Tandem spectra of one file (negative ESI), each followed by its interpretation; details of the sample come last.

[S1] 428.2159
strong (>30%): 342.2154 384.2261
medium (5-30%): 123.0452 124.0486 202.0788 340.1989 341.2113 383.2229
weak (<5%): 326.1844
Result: The ion is C25H31O6-. What was isolated is the M+1 isotope of that ion.

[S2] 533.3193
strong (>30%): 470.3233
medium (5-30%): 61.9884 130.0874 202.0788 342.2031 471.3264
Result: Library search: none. Candidate ion formulas, none certain: C24H45N4O9- (score 0.34, explains 88%). Fragments with one fitting formula: 130.0874 C6H12NO2-.

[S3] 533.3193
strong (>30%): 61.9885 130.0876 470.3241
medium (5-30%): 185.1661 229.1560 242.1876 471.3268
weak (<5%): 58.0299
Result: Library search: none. Candidate ion formulas, none certain: C24H45N4O9- (score 0.63, explains 96%). If C24H45N4O9-: main product ions: 242.1876 C12H24N3O2-, 229.1560 C11H21N2O3-, 185.1661 C10H21N2O-, 130.0876 C6H12NO2-, 58.0299 C2H4NO-.

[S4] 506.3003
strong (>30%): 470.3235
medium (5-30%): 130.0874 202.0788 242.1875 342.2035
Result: Tentative composition C24H45ClN3O6-.
Peak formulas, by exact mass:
- 470.3235: C24H44N3O6- loss of HCl
- 342.2035: C16H28N3O5-
- 242.1875: C12H24N3O2-
- 130.0874: C6H12NO2-

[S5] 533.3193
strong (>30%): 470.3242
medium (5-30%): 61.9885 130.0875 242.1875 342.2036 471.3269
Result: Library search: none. Candidate ion formulas, none certain: C24H45N4O9- (score 0.67, explains 92%). If C24H45N4O9-: fragments: 342.2036 C16H28N3O5-, 242.1875 C12H24N3O2-, 130.0875 C6H12NO2-.

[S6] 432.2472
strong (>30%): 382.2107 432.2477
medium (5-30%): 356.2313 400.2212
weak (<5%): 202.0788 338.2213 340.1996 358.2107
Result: The ion is C25H35O6-. What was isolated is the M+1 isotope of that ion.

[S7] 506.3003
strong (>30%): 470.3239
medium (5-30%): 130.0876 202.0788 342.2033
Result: Tentative composition C24H45ClN3O6-.
Peak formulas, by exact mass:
- 470.3239: C24H44N3O6- loss of HCl
- 342.2033: C16H28N3O5-
- 130.0876: C6H12NO2-

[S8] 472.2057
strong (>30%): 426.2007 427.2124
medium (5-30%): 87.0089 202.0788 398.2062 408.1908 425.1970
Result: Tentative composition C26H31O8-. What was isolated is the M+1 isotope of that ion.

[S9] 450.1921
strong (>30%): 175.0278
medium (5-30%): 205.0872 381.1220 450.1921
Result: Tentative composition C26H28NO6-.
Peak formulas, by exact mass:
- 450.1921: C26H28NO6- (precursor)
- 381.1220: C21H19NO6-•
- 205.0872: C12H13O3-
- 175.0278: C9H5NO3-•

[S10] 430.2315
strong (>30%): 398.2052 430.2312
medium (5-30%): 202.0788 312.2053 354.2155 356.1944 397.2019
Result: The ion is C25H33O6-. What was isolated is the M+1 isotope of that ion.

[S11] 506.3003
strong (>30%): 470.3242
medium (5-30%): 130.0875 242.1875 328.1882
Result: Tentative composition C24H45ClN3O6-.
Peak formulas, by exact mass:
- 470.3242: C24H44N3O6- loss of HCl
- 328.1882: C15H26N3O5-
- 242.1875: C12H24N3O2-
- 130.0875: C6H12NO2-

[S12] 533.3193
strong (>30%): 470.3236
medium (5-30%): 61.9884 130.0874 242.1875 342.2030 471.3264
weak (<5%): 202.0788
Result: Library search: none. Candidate ion formulas, none certain: C24H45N4O9- (score 0.56, explains 91%). If C24H45N4O9-: peaks explained: 342.2030 C16H28N3O5-, 242.1875 C12H24N3O2-, 130.0874 C6H12NO2-.

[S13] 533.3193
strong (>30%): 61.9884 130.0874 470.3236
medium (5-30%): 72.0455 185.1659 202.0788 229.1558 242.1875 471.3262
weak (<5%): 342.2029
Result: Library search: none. Candidate ion formulas, none certain: C24H45N4O9- (score 0.64, explains 95%). If C24H45N4O9-: assigned ions: 342.2029 C16H28N3O5-, 242.1875 C12H24N3O2-, 229.1558 C11H21N2O3-, 185.1659 C10H21N2O-, 130.0874 C6H12NO2-, 72.0455 C3H6NO-.

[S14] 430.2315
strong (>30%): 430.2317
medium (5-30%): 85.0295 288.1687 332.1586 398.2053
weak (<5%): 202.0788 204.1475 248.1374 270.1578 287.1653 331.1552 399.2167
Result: The ion is C25H33O6-. What was isolated is the M+1 isotope of that ion.

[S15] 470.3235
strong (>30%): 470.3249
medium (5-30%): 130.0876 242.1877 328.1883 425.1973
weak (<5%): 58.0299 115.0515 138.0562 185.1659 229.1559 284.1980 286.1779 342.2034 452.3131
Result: Likely formula C24H45N3O6 ([M-H]-, ion C24H44N3O6-). This scan alone may not settle the call.
Peak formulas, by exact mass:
- 470.3249: C24H44N3O6- (precursor)
- 452.3131: C24H42N3O5- loss of H2O
- 342.2034: C16H28N3O5-
- 328.1883: C15H26N3O5-
- 286.1779: C13H24N3O4-
- 284.1980: C14H26N3O3-
- 242.1877: C12H24N3O2-
- 229.1559: C11H21N2O3-
- 185.1659: C10H21N2O-
- 138.0562: C7H8NO2-
- 130.0876: C6H12NO2-
- 115.0515: C4H7N2O2-
- 58.0299: C2H4NO-

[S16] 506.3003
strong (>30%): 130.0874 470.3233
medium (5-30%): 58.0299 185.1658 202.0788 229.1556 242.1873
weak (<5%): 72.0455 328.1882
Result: Tentative composition C24H45ClN3O6-.
Peak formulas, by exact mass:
- 470.3233: C24H44N3O6- loss of HCl
- 328.1882: C15H26N3O5-
- 242.1873: C12H24N3O2-
- 229.1556: C11H21N2O3-
- 185.1658: C10H21N2O-
- 130.0874: C6H12NO2-
- 72.0455: C3H6NO-
- 58.0299: C2H4NO-

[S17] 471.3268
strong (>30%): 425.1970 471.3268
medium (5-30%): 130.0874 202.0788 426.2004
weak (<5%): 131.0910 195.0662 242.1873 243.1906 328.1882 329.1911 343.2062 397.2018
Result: The ion is C24H44N3O6-. What was isolated is the M+1 isotope of that ion.

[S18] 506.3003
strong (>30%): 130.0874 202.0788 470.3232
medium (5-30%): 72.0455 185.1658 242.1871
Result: Tentative composition C24H45ClN3O6-.
Peak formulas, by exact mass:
- 470.3232: C24H44N3O6- loss of HCl
- 242.1871: C12H24N3O2-
- 185.1658: C10H21N2O-
- 130.0874: C6H12NO2-
- 72.0455: C3H6NO-

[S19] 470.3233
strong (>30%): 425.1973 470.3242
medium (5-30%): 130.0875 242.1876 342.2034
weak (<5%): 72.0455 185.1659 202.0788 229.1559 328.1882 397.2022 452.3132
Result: Likely formula C24H45N3O6 ([M-H]-, ion C24H44N3O6-). This scan alone may not settle the call.
Peak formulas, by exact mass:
- 470.3242: C24H44N3O6- (precursor)
- 452.3132: C24H42N3O5- loss of H2O
- 342.2034: C16H28N3O5-
- 328.1882: C15H26N3O5-
- 242.1876: C12H24N3O2-
- 229.1559: C11H21N2O3-
- 185.1659: C10H21N2O-
- 130.0875: C6H12NO2-
- 72.0455: C3H6NO-

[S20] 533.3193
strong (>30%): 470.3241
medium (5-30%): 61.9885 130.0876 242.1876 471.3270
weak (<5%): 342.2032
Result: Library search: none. Candidate ion formulas, none certain: C24H45N4O9- (score 0.56, explains 91%). If C24H45N4O9-: main product ions: 342.2032 C16H28N3O5-, 242.1876 C12H24N3O2-, 130.0876 C6H12NO2-.

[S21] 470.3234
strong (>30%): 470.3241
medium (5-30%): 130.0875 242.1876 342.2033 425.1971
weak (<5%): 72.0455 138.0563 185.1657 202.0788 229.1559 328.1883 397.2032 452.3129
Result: Likely formula C24H45N3O6 ([M-H]-, ion C24H44N3O6-). This scan alone may not settle the call.
Peak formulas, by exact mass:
- 470.3241: C24H44N3O6- (precursor)
- 452.3129: C24H42N3O5- loss of H2O
- 342.2033: C16H28N3O5-
- 328.1883: C15H26N3O5-
- 242.1876: C12H24N3O2-
- 229.1559: C11H21N2O3-
- 185.1657: C10H21N2O-
- 138.0563: C7H8NO2-
- 130.0875: C6H12NO2-
- 72.0455: C3H6NO-

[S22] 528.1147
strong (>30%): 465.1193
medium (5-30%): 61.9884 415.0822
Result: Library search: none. Candidate ion formulas, none certain: C17H28N3O12P2- (score 0.76, explains 100%).

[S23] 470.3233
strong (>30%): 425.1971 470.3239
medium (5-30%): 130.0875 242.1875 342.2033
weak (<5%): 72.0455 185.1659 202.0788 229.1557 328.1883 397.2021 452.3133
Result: The ion is C24H44N3O6-. This scan alone may not settle the call.

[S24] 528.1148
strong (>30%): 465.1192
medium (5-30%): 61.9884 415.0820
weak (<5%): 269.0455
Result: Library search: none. Candidate ion formulas, none certain: C25H22NO12- (score 0.88, explains 92%). If C25H22NO12-: fragments: 415.0820 C24H15O7-, 269.0455 C15H9O5-.

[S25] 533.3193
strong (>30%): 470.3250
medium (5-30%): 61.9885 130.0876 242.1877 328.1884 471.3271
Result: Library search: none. Candidate ion formulas, none certain: C24H45N4O9- (score 0.39, explains 93%). Fragments with one fitting formula: 130.0876 C6H12NO2-.
